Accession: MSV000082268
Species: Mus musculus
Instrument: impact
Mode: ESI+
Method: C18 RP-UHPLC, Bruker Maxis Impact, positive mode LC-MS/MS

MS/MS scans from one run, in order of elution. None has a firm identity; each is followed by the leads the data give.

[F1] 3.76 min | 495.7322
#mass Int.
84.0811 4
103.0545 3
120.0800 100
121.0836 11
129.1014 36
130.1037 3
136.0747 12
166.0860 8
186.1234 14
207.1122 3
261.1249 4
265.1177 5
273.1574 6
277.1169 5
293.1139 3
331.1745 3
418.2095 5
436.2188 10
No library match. No formula scored well. Low-mass fragments fit 166.0860 C9H12NO2+.

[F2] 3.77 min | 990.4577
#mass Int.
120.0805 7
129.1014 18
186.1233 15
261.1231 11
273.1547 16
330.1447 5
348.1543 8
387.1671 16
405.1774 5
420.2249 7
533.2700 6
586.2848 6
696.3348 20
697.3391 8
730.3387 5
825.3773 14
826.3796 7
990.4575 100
Best ion formula, uncertain: C48H64N9O14+.
Peak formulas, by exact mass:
- m/z 186.1233 C8H16N3O2+
- m/z 261.1231 C14H17N2O3+
- m/z 273.1547 C11H21N4O4+
- m/z 387.1671 C20H19N8O+
- m/z 405.1774 C20H21N8O2+
- m/z 420.2249 C21H26N9O+
- m/z 990.4575 C48H64N9O14+ precursor

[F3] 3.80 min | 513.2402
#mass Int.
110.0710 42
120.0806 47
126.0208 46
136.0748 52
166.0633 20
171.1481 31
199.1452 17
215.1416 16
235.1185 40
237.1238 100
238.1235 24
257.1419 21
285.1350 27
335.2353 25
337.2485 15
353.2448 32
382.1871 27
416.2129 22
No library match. No formula scored well. Low-mass fragments fit 136.0748 C8H10NO+, 110.0710 C5H8N3+. Often a marker: 136.0748 (tyrosine immonium), 110.0710 (histidine immonium); isomers are possible.

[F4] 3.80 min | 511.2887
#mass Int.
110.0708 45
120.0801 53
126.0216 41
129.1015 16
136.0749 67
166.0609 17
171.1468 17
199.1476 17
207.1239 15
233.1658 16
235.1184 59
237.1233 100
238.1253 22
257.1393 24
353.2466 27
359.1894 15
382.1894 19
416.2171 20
Best ion formula, uncertain: C26H40N4NaO5+. This ion alone may not settle the call.
Peak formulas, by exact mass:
- m/z 110.0708 C5H8N3+
- m/z 136.0749 C8H10NO+
- m/z 166.0609 C7H8N3O2+
- m/z 199.1476 C15H19+
- m/z 207.1239 C10H15N4O+
- m/z 235.1184 C11H15N4O2+
- m/z 257.1393 C14H17N4O+
- m/z 353.2466 C24H33O2+ loss of C2H7N4NaO3

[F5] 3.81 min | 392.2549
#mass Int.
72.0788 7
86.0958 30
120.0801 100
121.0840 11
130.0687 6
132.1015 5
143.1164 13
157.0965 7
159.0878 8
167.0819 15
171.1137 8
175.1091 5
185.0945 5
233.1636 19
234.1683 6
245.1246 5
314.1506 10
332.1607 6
[M+H]+ of C21H33N3O4; a weak lead is Phe-Leu-Ile, CCC(C)C(NC(=O)C(CC(C)C)NC(=O)C(N)Cc1ccccc1)C(=O)O or something close to it. Class: Polypeptides.
Peak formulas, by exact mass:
- m/z 86.0958 C5H12N+
- m/z 132.1015 C6H14NO2+
- m/z 143.1164 C7H15N2O+
- m/z 157.0965 C7H13N2O2+
- m/z 233.1636 C14H21N2O+ loss of C7H13NO3

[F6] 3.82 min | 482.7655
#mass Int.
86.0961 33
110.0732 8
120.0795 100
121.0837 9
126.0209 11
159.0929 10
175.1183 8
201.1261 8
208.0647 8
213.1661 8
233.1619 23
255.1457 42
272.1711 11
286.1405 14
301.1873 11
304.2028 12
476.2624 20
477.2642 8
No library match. No formula scored well. Low-mass fragments fit 86.0961 C5H12N+. Often a marker: 86.0961 (leucine or isoleucine immonium); isomers are possible.

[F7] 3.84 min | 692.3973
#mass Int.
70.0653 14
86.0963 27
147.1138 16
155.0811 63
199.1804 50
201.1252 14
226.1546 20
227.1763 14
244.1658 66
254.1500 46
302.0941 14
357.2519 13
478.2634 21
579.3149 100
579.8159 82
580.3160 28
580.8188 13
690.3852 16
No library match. No formula scored well. Low-mass fragments fit 155.0811 C7H11N2O2+, 86.0963 C5H12N+, 70.0653 C4H8N+. Often a marker: 86.0963 (leucine or isoleucine immonium); isomers are possible.

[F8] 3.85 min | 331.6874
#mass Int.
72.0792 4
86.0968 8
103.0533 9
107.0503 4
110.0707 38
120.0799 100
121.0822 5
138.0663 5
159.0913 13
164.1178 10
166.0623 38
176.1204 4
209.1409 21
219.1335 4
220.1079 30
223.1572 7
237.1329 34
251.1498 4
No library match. No formula scored well. Low-mass fragments fit 110.0707 C5H8N3+, 103.0533 C8H7+. Often a marker: 110.0707 (histidine immonium); isomers are possible.

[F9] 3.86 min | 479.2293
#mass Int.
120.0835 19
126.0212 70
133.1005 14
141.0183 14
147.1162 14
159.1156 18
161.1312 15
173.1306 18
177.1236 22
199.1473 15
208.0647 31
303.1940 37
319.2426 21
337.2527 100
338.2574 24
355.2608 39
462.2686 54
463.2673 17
Best ion formula, uncertain: C25H35O9+. A better scan would help confirm this.

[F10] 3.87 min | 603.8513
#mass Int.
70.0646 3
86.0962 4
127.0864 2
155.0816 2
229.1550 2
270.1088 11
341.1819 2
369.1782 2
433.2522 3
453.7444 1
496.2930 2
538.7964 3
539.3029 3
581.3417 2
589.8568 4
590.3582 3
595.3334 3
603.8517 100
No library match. No formula scored well. Low-mass fragments fit 127.0864 C6H11N2O+, 86.0962 C5H12N+, 70.0646 C4H8N+. Often a marker: 86.0962 (leucine or isoleucine immonium), 70.0646 (proline immonium); isomers are possible.

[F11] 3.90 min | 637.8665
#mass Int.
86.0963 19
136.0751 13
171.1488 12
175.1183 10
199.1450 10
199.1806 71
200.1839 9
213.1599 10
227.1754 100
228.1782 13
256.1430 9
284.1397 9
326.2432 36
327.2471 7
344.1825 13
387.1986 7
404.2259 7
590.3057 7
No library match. No formula scored well. Low-mass fragments fit 171.1488 C9H19N2O+, 136.0751 C8H10NO+, 86.0963 C5H12N+. Often a marker: 86.0963 (leucine or isoleucine immonium); isomers are possible.

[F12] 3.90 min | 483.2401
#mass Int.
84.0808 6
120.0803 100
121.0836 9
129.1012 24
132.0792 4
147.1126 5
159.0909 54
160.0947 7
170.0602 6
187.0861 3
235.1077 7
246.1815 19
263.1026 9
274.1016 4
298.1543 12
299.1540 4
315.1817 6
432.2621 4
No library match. No formula scored well. Low-mass fragments fit 159.0909 C10H11N2+, 84.0808 C5H10N+. Often a marker: 159.0909 (tryptophan immonium); isomers are possible.

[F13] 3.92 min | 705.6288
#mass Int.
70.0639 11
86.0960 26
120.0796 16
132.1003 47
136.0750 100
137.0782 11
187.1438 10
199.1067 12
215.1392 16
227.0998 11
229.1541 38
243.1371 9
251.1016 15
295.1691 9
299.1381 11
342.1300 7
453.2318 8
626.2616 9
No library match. No formula scored well. Low-mass fragments fit 136.0750 C8H10NO+, 86.0960 C5H12N+. Often a marker: 136.0750 (tyrosine immonium), 86.0960 (leucine or isoleucine immonium); isomers are possible.

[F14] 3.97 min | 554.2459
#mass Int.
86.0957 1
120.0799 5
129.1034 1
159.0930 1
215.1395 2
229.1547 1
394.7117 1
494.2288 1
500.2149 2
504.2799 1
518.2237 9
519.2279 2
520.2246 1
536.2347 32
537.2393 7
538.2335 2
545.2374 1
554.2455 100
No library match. Ranked ion formulas (unconfirmed): C27H37N3NaO8+ (56% of fragment height). Mass differences fit 2 H2O to 518.2237.

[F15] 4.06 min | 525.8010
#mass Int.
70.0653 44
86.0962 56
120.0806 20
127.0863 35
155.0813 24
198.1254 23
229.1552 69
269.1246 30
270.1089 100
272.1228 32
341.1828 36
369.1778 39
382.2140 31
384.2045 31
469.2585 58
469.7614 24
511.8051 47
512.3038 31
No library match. No formula scored well. Low-mass fragments fit 155.0813 C7H11N2O2+, 127.0863 C6H11N2O+, 86.0962 C5H12N+, 70.0653 C4H8N+. Often a marker: 86.0962 (leucine or isoleucine immonium), 70.0653 (proline immonium); isomers are possible.

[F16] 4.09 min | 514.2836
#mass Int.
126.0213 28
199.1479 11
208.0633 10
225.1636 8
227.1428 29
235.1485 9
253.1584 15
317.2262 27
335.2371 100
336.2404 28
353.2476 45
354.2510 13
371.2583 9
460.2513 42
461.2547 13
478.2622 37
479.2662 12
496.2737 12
Ion formula C26H44NO7S+; adduct and structure open.

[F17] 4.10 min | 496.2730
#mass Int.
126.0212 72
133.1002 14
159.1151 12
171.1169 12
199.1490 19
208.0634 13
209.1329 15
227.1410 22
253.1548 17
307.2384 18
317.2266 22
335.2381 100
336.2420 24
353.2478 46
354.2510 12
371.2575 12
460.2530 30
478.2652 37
Likely CC(CCC(=O)NCCS(=O)(=O)O)C1CCC2C3C(O)CC4CC(=O)CCC4(C)C3CC(O)C12C or a close isomer (C26H43NO7S, [M+H-H2O]+).

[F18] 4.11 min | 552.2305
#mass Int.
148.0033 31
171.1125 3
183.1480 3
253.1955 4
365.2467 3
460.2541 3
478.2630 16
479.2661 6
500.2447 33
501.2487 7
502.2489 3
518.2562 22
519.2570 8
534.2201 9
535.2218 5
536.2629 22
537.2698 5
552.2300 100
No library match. No formula scored well. Low-mass fragments fit 171.1125 C8H15N2O2+.

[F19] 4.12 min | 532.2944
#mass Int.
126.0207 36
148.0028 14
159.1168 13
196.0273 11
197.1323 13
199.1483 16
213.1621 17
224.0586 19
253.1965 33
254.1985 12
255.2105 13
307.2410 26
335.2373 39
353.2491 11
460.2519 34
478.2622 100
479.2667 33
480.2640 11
C26H46NO8S+; most likely C26H45NO8S as [M+H]+. No structure assigned.

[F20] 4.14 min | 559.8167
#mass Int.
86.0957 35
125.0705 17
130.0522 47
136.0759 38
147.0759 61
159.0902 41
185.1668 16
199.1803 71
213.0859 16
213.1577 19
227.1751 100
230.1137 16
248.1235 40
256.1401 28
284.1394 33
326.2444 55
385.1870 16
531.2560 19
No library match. No formula scored well. Low-mass fragments fit 147.0759 C5H11N2O3+, 125.0705 C6H9N2O+, 86.0957 C5H12N+. Often a marker: 86.0957 (leucine or isoleucine immonium); isomers are possible.

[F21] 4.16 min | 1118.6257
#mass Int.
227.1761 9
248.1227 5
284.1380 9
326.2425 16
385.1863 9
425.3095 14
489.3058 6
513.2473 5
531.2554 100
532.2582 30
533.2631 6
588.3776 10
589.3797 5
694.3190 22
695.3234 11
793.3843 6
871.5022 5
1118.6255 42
Best ion formula, uncertain: C56H84N11O13+. Much of the strong signal is not assigned to this ion.

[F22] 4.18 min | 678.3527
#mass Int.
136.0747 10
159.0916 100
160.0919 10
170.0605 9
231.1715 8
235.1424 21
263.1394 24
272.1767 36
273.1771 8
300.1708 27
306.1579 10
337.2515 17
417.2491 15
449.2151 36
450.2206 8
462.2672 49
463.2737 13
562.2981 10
Ion formula C32H56NO12S+; adduct and structure open. A better scan would help confirm this.

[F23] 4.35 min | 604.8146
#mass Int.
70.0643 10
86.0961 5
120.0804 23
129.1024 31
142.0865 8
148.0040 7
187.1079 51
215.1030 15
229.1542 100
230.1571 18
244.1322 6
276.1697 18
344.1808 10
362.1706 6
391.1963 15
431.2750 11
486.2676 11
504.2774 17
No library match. No formula scored well. Low-mass fragments fit 86.0961 C5H12N+.

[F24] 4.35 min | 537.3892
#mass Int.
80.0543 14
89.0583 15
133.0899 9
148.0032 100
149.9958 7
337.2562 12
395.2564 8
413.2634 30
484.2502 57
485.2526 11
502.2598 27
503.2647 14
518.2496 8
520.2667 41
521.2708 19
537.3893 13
Best ion formula, uncertain: C30H53N2O6+. A better scan would help confirm this. Much of the strong signal is not assigned to this ion.

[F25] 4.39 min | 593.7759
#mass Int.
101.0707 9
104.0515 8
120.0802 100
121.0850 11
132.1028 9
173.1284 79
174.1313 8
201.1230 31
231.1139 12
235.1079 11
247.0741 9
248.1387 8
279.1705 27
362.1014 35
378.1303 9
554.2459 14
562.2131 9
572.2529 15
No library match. No formula scored well. Low-mass fragments fit 173.1284 C8H17N2O2+, 101.0707 C4H9N2O+.
